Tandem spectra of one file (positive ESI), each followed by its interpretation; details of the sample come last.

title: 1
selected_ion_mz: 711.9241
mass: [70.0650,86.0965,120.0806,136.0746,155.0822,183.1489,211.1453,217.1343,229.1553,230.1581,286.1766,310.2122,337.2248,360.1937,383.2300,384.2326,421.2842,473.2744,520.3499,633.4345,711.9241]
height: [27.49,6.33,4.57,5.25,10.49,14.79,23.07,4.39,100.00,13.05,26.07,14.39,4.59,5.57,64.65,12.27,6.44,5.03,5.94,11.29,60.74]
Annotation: Fragments with one fitting formula: 86.0965 C5H12N+, 70.0650 C4H8N+. It comes off at 508 s.

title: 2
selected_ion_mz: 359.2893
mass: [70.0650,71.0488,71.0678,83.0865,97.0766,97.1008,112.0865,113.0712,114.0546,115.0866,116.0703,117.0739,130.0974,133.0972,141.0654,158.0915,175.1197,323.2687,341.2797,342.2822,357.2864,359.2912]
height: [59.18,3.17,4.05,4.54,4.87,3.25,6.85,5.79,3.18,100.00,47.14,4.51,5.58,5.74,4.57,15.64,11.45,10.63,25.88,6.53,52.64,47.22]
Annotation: [M+H]+ of C19H38N2O4; probably 3-hydroxytetradecanoyl ornithine, CCCCCCCCCCCC(O)CC(=O)NC(CCCN)C(=O)O or a near isomer. It comes off at 540 s.
Peak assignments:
m/z 70.0650 C4H8N+
m/z 97.0766 C5H9N2+
m/z 113.0712 C5H9N2O+
m/z 115.0866 C5H11N2O+
m/z 116.0703 C5H10NO2+
m/z 133.0972 C5H13N2O2+
m/z 141.0654 C6H9N2O2+
m/z 323.2687 C19H35N2O2+
m/z 341.2797 C19H37N2O3+
Candidates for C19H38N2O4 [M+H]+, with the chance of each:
3-hydroxytetradecanoyl ornithine, CCCCCCCCCCCC(O)CC(=O)NC(CCCN)C(=O)O (0.75)
not listed (0.25)

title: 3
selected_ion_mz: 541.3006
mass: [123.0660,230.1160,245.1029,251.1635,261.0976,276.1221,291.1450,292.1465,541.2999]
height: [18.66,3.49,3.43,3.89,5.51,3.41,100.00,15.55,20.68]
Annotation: Fragments with one fitting formula: 123.0660 C5H7N4+. Ranked ion formulas (unconfirmed): C29H41N4O6+ (100% of fragment height). It comes off at 632 s.

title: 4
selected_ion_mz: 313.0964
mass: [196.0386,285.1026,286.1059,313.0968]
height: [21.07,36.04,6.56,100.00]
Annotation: C20H13N2O2+; most likely C20H12N2O2 as [M+H]+. No structure assigned. It comes off at 632 s.
Peak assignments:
m/z 285.1026 C19H13N2O+
m/z 313.0968 C20H13N2O2+ precursor
Candidates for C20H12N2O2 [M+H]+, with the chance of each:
3,4-bis(1H-indol-3-yl)cyclobut-3-ene-1,2-dione, O=c1c(-c2c[nH]c3ccccc23)c(-c2c[nH]c3ccccc23)c1=O (0.19)
1-(1H-indol-3-yl)-9H-carbazole-3,4-dione, O=C1C=C(c2c[nH]c3ccccc23)c2[nH]c3ccccc3c2C1=O (0.10)
Quinacridone, O=c1c2ccccc2[nH]c2cc3c(=O)c4ccccc4[nH]c3cc12 (0.09)
not listed (0.62)

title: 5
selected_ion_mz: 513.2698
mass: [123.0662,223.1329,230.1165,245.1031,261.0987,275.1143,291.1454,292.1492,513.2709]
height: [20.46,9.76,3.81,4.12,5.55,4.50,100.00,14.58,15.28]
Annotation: Fragments with one fitting formula: 123.0662 C5H7N4+. Ranked ion formulas (unconfirmed): C27H37N4O6+ (97% of fragment height). It comes off at 555 s.

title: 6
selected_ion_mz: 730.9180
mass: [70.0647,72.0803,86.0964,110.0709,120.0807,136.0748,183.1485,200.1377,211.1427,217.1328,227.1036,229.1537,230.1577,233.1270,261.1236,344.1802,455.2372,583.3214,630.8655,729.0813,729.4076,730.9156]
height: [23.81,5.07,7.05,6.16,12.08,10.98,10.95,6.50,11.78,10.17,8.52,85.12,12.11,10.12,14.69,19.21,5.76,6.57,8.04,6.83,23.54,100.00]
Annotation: Fragments with one fitting formula: 110.0709 C5H8N3+, 86.0964 C5H12N+, 72.0803 C4H10N+, 70.0647 C4H8N+. It comes off at 480 s.

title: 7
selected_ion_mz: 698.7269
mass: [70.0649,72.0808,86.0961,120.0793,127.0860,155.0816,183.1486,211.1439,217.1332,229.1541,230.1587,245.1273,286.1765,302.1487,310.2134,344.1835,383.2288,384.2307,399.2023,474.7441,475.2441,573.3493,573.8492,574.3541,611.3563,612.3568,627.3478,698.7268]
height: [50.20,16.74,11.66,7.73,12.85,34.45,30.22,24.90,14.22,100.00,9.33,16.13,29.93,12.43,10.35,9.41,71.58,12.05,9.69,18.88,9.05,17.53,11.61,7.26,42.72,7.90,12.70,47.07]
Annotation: Fragments with one fitting formula: 155.0816 C7H11N2O2+, 127.0860 C6H11N2O+, 86.0961 C5H12N+, 72.0808 C4H10N+, 70.0649 C4H8N+. It comes off at 483 s.

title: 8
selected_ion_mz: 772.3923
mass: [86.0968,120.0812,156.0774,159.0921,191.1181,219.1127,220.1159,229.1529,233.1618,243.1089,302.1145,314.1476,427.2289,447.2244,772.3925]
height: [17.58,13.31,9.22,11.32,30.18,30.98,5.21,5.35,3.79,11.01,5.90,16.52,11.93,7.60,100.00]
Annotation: Fragments with one fitting formula: 86.0968 C5H12N+. It comes off at 535 s.

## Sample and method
Organism: Burkholderia
Instrument: impact
This injection: strain: Burkholderia multivorans CF-2; medium: LB; time: 48 h; extract: solid-phase extraction
Study: Burkholderia trimethoprim LB
